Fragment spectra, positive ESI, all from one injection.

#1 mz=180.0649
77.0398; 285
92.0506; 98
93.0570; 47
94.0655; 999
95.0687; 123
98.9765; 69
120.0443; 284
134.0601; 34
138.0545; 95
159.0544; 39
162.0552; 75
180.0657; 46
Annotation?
Likely 4-Acetamidobenzoic acid, CC(=O)Nc1ccc(C(=O)O)cc1 (C9H9NO3, [M+H]+). Likely class: Benzene and substituted derivatives. This scan alone may not settle the call. It comes off at 151 s.
Peak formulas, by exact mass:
  180.0657: C9H10NO3+ (precursor)
  162.0552: C9H8NO2+ (H2O lost)
  138.0545: C7H8NO2+ (C2H2O lost)
  120.0443: C7H6NO+ (C2H4O2 lost)
  94.0655: C6H8N+ (C3H2O3 lost)
Ranked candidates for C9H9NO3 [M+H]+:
  4-Acetamidobenzoic acid, CC(=O)Nc1ccc(C(=O)O)cc1 (0.77)
  something else (0.23)

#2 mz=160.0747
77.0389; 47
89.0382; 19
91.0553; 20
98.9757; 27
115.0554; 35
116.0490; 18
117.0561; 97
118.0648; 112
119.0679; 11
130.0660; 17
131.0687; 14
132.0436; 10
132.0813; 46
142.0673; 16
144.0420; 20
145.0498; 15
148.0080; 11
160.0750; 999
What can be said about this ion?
Ion C10H10NO+, likely [M+H]+ of C10H9NO; structure open. This scan alone may not settle the call. It comes off at 143 s.
Peak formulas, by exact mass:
  160.0750: C10H10NO+ (precursor)
  132.0813: C9H10N+ (CO lost)
  132.0436: C8H6NO+ (C2H4 lost)
  118.0648: C8H8N+ (C2H2O lost)
  117.0561: C8H7N+•
  116.0490: C8H6N+ (C2H4O lost)
  89.0382: C7H5+ (C3H5NO lost)
  77.0389: C6H5+ (C4H5NO lost)
Ranked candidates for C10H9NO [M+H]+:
  Drinidene, NC=C1Cc2ccccc2C1=O (0.13)
  N-Acetylindole, CC(=O)n1ccc2ccccc21 (0.03)
  something else (0.84)

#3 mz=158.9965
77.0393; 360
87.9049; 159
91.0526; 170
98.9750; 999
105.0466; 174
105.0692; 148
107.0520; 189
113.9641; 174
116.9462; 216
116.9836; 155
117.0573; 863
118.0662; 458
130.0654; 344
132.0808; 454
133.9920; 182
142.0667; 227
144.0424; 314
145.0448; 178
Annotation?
Reads as iron adduct ion (FeC2H7N4O+). This scan alone may not settle the call. It comes off at 134 s.

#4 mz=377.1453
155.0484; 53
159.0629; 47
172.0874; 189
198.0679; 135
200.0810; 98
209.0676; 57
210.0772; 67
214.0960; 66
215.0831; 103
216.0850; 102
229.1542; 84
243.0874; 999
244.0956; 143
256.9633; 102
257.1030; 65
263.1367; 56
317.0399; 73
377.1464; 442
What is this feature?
[M+H]+ of C17H20N4O6; best candidate, uncertain: Riboflavin, Cc1cc2nc3c(=O)[nH]c(=O)nc-3n(CC(O)C(O)C(O)CO)c2cc1C. It comes off at 163 s.
Peak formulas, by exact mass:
  377.1464: C17H21N4O6+ (precursor)
  257.1030: C13H13N4O2+
  244.0956: C14H14NO3+
  243.0874: C12H11N4O2+
  216.0850: C7H12N4O4+•
  200.0810: C11H10N3O+
  198.0679: C13H10O2+•
  172.0874: C10H10N3+
  155.0484: C11H7O+
Ranked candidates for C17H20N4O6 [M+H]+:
  Riboflavin, Cc1cc2nc3c(=O)[nH]c(=O)nc-3n(CC(O)C(O)C(O)CO)c2cc1C (0.58)
  Cc1ccc2c(nc3c(=O)[nH]c(=O)nc-3n2CC(O)C(O)C(O)CO)c1C (0.07)
  something else (0.35)

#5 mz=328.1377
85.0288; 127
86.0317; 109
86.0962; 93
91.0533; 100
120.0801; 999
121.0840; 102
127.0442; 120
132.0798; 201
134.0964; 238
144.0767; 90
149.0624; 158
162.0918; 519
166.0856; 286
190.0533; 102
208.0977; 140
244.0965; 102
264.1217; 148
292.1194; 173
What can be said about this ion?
Best ion formula, uncertain: C15H22NO7+. It comes off at 75 s.
Peak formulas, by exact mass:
  264.1217: C14H18NO4+ (CH2O2 + H2O lost)
  244.0965: C14H14NO3+ (CH8O4 lost)
  166.0856: C9H12NO2+
  162.0918: C10H12NO+
  134.0964: C9H12N+
  132.0798: C9H10N+
  120.0801: C8H10N+
  91.0533: C7H7+
  86.0962: C5H12N+
  85.0288: C4H5O2+

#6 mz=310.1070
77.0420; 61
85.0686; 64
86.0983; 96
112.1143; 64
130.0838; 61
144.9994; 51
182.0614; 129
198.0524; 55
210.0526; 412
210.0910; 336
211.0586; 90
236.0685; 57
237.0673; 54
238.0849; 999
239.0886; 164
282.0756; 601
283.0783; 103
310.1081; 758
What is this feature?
Ion C18H16NO4+, likely [M+H]+ of C18H15NO4; structure open. This scan alone may not settle the call. It comes off at 161 s.
Peak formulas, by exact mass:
  310.1081: C18H16NO4+ (precursor)
  282.0756: C16H12NO4+ (C2H4 lost)
  238.0849: C15H12NO2+ (C3H4O2 lost)
  210.0910: C14H12NO+

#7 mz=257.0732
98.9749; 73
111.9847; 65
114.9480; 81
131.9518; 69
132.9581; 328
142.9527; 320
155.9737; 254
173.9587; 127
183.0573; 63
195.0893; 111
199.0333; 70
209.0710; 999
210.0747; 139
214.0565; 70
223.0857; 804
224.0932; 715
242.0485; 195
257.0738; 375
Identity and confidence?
Neutral losses: H2S to 223.0857, CH4S to 209.0710. Formula candidates: C14H13N2OS+ 0.58. Top candidate: [M+H]+ of C14H12N2OS. Under C14H13N2OS+: assigned ions: 223.0857 C14H11N2O+, 209.0710 C13H9N2O+, 111.9847 C4H2NOS+. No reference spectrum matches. It comes off at 161 s.

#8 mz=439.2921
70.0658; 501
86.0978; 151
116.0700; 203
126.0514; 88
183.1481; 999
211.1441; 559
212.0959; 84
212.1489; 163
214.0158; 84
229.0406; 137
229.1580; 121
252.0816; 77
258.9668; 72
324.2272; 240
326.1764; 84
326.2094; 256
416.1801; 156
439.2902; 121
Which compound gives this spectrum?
Best ion formula, uncertain: C22H39N4O5+. This scan alone may not settle the call. It comes off at 183 s.
Peak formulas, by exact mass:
  439.2902: C22H39N4O5+ (precursor)
  324.2272: C17H30N3O3+
  229.1580: C16H21O+
  211.1441: C11H19N2O2+
  183.1481: C10H19N2O+
  116.0700: C5H10NO2+
  70.0658: C4H8N+

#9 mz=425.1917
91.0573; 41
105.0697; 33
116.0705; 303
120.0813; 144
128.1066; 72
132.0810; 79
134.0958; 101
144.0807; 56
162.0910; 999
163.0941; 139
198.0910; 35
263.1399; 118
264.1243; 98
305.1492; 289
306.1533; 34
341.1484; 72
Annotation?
Best ion formula, uncertain: C20H29N2O8+. This scan alone may not settle the call. It comes off at 175 s.
Peak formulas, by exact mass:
  341.1484: C19H21N2O4+ (CH8O4 lost)
  305.1492: C16H21N2O4+
  263.1399: C14H19N2O3+
  162.0910: C10H12NO+
  144.0807: C10H10N+
  134.0958: C9H12N+
  132.0810: C9H10N+
  128.1066: C7H14NO+
  120.0813: C8H10N+
  116.0705: C5H10NO2+
Ranked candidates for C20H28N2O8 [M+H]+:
  O=C(O)C(Cc1ccccc1)NC(=O)C1CCCN1CC1(O)OC(CO)C(O)C1O (in silico) (0.06)
  O=C(O)C(Cc1ccccc1)NC(=O)C1CCCN1CC(=O)C(O)C(O)C(O)CO (in silico) (0.04)
  something else (0.90)

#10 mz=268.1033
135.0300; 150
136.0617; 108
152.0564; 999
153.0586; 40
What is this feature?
[M+H]+ of C10H13N5O4; best candidate, uncertain: 2'-Deoxyguanosine, N=c1nc(O)c2ncn(C3CC(O)C(CO)O3)c2[nH]1. It comes off at 35 s.
Peak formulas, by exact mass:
  152.0564: C5H6N5O+
  136.0617: C5H6N5+
  135.0300: C5H3N4O+
Ranked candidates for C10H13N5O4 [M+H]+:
  2'-Deoxyguanosine, N=c1nc(O)c2ncn(C3CC(O)C(CO)O3)c2[nH]1 (0.58)
  something else (0.42)

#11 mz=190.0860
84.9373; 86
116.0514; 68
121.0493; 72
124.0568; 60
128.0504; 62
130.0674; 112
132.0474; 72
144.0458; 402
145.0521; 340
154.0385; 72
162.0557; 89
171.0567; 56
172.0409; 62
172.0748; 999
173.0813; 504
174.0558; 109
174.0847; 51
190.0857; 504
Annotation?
Ion C11H12NO2+, likely [M+H]+ of C11H11NO2; structure open. This scan alone may not settle the call. It comes off at 186 s.
Peak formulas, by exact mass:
  190.0857: C11H12NO2+ (precursor)
  172.0748: C11H10NO+ (H2O lost)
  162.0557: C9H8NO2+ (C2H4 lost)
  145.0521: C9H7NO+•

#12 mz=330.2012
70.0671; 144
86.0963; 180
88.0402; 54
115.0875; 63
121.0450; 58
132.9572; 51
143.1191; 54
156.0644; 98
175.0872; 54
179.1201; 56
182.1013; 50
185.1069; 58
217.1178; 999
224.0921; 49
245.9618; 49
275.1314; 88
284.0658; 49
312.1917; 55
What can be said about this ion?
Ion C15H28N3O5+, likely [M+H]+ of C15H27N3O5; structure open. Likely class: Carboxylic acids and derivatives. It comes off at 117 s.
Peak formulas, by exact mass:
  312.1917: C15H26N3O4+ (H2O lost)
  217.1178: C9H17N2O4+
  185.1069: C12H13N2+
  182.1013: C6H16NO5+
  175.0872: C10H11N2O+
  156.0644: C7H10NO3+
  88.0402: C3H6NO2+
  86.0963: C5H12N+
Ranked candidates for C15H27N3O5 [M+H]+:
  Ile-Pro-Thr, CCC(C)C(N)C(=O)N1CCCC1C(=O)NC(C(=O)O)C(C)O (0.23)
  Leu-Pro-Thr, CC(C)CC(N)C(=O)N1CCCC1C(=O)NC(C(=O)O)C(C)O (0.14)
  CCC(C)C(N)C(=O)N1CCCC1C(=O)NC(CO)C(=O)OC (in silico) (0.03)
  CCC(C)C(N)C(=O)N1CCCC1C(=O)NC(CCO)C(=O)O (in silico) (0.03)
  something else (0.57)

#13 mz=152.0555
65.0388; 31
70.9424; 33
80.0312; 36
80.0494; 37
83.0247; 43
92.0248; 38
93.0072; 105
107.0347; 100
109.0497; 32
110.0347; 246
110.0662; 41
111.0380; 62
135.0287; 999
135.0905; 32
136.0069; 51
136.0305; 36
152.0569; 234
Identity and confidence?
Composition C5H6N5O+; not identified further. This scan alone may not settle the call. It comes off at 32 s.

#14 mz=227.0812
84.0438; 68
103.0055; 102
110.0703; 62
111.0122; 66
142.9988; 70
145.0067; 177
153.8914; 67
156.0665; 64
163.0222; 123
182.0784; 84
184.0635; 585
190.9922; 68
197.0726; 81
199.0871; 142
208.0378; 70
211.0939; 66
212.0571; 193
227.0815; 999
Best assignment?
Ion C13H11N2O2+, likely [M+H]+ of C13H10N2O2; structure open. It comes off at 176 s.
Peak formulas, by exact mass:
  227.0815: C13H11N2O2+ (precursor)
  212.0571: C12H8N2O2+•
  199.0871: C12H11N2O+ (CO lost)
  184.0635: C11H8N2O+•
  84.0438: C4H6NO+

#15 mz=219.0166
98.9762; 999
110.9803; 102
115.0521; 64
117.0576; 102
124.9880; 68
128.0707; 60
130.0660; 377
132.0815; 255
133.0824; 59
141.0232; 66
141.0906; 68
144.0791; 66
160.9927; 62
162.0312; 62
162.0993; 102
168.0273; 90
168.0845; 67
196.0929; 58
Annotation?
Likely inorganic or metal-containing ion. This scan alone may not settle the call. It comes off at 138 s.

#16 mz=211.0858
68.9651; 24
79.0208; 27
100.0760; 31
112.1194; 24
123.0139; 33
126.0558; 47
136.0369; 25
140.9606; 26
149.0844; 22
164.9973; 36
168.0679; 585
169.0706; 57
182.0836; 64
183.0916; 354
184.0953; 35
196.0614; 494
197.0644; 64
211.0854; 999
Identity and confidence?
Ion C13H11N2O+, likely [M+H]+ of C13H10N2O; structure open. This scan alone may not settle the call. It comes off at 56 s.
Peak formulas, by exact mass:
  211.0854: C13H11N2O+ (precursor)
  183.0916: C12H11N2+ (CO lost)
  182.0836: C12H10N2+•
  168.0679: C11H8N2+•
Ranked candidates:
  Pyocyanin, C[n+]1c2ccccc2nc2c([O-])cccc21 as [M+H]+ (0.20)
  C[n+]1c2ccccc2nc2cc(O)ccc21 as [M]+ (0.04)
  something else (0.76)

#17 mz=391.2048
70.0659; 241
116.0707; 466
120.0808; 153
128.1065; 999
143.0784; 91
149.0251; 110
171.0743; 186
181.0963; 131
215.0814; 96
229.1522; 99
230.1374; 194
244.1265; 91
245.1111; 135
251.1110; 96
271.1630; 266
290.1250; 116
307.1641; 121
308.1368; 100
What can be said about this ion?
Ion C17H31N2O8+, likely [M+H]+ of C17H30N2O8; structure open. Likely class: Carboxylic acids and derivatives. This scan alone may not settle the call. It comes off at 143 s.
Peak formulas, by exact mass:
  308.1368: C15H20N2O5+•
  307.1641: C16H23N2O4+ (CH8O4 lost)
  290.1250: C15H18N2O4+•
  251.1110: C10H19O7+
  230.1374: C11H20NO4+
  215.0814: C12H11N2O2+
  181.0963: C9H13N2O2+
  128.1065: C7H14NO+
  120.0808: C8H10N+
  116.0707: C5H10NO2+
  70.0659: C4H8N+

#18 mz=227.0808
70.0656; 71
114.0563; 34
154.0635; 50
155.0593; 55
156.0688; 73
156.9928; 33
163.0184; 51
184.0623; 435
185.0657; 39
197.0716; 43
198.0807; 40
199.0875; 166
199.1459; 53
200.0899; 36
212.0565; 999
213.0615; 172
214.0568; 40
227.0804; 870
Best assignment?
Composition C13H11N2O2+; not identified further. This scan alone may not settle the call. It comes off at 140 s.

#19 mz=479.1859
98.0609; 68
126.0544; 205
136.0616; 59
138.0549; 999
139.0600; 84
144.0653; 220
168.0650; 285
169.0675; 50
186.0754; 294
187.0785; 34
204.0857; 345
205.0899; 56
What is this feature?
[M+H-H2O]+ of C19H32N2O13; probably (NAG)(NAM)-None, CC(=O)NC1C(OC2C(CO)OC(O)C(NC(C)=O)C2OC(C)C(=O)O)OC(CO)C(O)C1O or a near isomer. Likely class: Organooxygen compounds. It comes off at 50 s.
Peak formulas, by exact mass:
  204.0857: C8H14NO5+
  186.0754: C8H12NO4+
  168.0650: C8H10NO3+
  144.0653: C6H10NO3+
  138.0549: C7H8NO2+
  126.0544: C6H8NO2+
  98.0609: C5H8NO+
Ranked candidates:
  (NAG)(NAM)-None, CC(=O)NC1C(OC2C(CO)OC(O)C(NC(C)=O)C2OC(C)C(=O)O)OC(CO)C(O)C1O as [M+H-H2O]+ (0.47)
  (NAG)(anNAM)-None, CC(=O)NC1C(OC2C3COC(O3)C(NC(C)=O)C2OC(C)C(=O)O)OC(CO)C(O)C1O as [M+H]+ (0.07)
  beta-MurNAc-(1->4)-GlcpNAc, CC(=O)NC1C(O)OC(CO)C(OC2OC(CO)C(O)C(OC(C)C(=O)O)C2NC(C)=O)C1O as [M+H-H2O]+ (0.07)
  CC(=O)NC1C(OC(=O)C(C)OC2C(O)C(CO)OC(O)C2NC(C)=O)OC(CO)C(O)C1O as [M+H-H2O]+ (0.03)
  something else (0.36)

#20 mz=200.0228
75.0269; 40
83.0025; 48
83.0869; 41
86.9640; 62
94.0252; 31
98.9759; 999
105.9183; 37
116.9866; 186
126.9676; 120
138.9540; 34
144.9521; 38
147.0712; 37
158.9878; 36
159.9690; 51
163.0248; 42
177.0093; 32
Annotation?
Likely inorganic or metal-containing ion. It comes off at 96 s.

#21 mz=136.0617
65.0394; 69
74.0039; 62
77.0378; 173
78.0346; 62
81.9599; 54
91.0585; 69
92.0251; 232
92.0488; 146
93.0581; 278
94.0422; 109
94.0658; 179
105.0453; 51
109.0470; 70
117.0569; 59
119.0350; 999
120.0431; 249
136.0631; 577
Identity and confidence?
Neutral losses: NH3 to 119.0350. By mass alone: 92.0488 C6H6N+, 77.0378 C6H5+. Formula: undetermined. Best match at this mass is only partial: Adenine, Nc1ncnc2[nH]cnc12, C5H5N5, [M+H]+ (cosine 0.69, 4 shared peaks). It comes off at 48 s.

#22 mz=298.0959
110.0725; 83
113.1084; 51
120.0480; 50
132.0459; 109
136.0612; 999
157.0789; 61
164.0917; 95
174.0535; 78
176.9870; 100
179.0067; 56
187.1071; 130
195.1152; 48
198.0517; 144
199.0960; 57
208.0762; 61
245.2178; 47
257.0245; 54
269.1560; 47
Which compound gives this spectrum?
Formula: undetermined. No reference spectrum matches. It comes off at 137 s.

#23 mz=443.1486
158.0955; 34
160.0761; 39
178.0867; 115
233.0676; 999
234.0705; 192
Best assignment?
Formula: undetermined. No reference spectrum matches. It comes off at 109 s.

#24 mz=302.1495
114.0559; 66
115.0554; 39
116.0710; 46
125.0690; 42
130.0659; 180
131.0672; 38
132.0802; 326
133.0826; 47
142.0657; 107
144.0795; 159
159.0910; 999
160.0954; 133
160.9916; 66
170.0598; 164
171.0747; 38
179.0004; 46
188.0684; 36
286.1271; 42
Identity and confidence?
[M+H]+ of C16H19N3O3; a weak lead is trp-pro, NC(Cc1c[nH]c2ccccc12)C(=O)N1CCCC1C(=O)O or something close to it. This scan alone may not settle the call. It comes off at 158 s.
Peak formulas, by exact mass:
  170.0598: C11H8NO+
  159.0910: C10H11N2+
  142.0657: C10H8N+
  132.0802: C9H10N+
  116.0710: C5H10NO2+
Ranked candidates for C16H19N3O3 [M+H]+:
  trp-pro, NC(Cc1c[nH]c2ccccc12)C(=O)N1CCCC1C(=O)O (0.35)
  NC(Cc1cc2ccccc2[nH]1)C(=O)N1CCCC1C(=O)O (0.03)
  something else (0.62)

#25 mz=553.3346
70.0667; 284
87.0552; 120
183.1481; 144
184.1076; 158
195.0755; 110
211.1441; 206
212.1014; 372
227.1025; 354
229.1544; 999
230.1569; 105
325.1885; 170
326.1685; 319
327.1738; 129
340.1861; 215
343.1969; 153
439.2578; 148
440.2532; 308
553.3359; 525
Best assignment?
Ion C26H45N6O7+, likely [M+H]+ of C26H44N6O7; structure open. It comes off at 171 s.
Peak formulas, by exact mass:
  553.3359: C26H45N6O7+ (precursor)
  440.2532: C25H34N3O4+
  343.1969: C15H27N4O5+
  340.1861: C16H26N3O5+
  326.1685: C13H22N6O4+•
  325.1885: C17H27NO5+•
  229.1544: C11H21N2O3+
  212.1014: C7H12N6O2+•
  211.1441: C11H19N2O2+
  195.0755: C9H11N2O3+
  184.1076: C8H14N3O2+
  183.1481: C10H19N2O+
  87.0552: C3H7N2O+

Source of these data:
Sample origin: Pseudomonas aeruginosa
MS platform: impact
Study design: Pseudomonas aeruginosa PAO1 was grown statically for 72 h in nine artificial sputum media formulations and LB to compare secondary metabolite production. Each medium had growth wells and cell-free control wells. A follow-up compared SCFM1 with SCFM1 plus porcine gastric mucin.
Strain: PAO1
Medium: SCFM3 artificial sputum medium
Time: 72 h
Porcine gastric mucin % w/v: 0.5
Setting: static 24-well plate, 37 C
Dataset: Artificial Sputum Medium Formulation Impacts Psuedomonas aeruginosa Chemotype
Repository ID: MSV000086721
